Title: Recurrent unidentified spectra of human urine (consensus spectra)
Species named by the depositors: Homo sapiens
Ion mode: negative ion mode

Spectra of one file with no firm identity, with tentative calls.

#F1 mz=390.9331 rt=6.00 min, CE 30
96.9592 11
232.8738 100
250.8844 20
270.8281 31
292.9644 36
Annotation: Likely inorganic or metal-containing ion.

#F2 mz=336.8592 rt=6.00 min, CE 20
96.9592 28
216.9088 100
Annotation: Likely inorganic or metal-containing ion.

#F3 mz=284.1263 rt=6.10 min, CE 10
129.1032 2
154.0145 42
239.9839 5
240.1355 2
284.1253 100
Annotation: C12H18N3O5-; most likely C12H19N3O5 as [M-H]-. No structure assigned. Likely class: Carboxylic acids and derivatives.
Structure candidates for C12H19N3O5 [M-H]-, most likely first: CC(C)CC(N)C(=O)NC1CC(=O)N(CC(=O)O)C1=O: 0.06 | CCC(C)C(N)C(=O)NC1CC(=O)N(CC(=O)O)C1=O: 0.04 | not listed: 0.90
Peaks: 129.1032: C6H13N2O- | 154.0145: C6H4NO4- | 240.1355: C11H18N3O3- | 284.1253: C12H18N3O5- (precursor)

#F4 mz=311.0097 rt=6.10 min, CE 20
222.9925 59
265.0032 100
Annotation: Mass differences fit CH2O2 to 265.0032. Ranked ion formulas (unconfirmed): C11H13Cl2O6-, score 0.20. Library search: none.

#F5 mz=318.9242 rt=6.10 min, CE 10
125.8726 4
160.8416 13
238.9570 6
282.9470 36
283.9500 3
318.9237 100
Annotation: Likely inorganic or metal-containing ion.

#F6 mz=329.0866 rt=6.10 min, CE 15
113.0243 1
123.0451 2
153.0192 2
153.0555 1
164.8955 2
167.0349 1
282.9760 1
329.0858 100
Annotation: Mass differences fit C6H10O5 to 167.0349, C6H8O6 to 153.0555. Low-mass fragments fit 113.0243 C5H5O3-. Possible markers: 113.0243 (hexuronic acid or hexose fragment). No formula scored well. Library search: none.

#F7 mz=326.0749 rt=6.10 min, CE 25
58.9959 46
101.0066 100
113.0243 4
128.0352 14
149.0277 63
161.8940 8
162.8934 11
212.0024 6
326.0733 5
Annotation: Low-mass fragments fit 128.0352 C5H6NO3-. Ranked ion formulas (unconfirmed): C11H20NO6S2-, score 0.48; C14H17ClN3O2S-, score 0.28. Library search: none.

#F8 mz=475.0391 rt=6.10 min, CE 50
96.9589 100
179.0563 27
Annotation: Ranked ion formulas (unconfirmed): C18H19O11S2-, score 0.24. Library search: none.
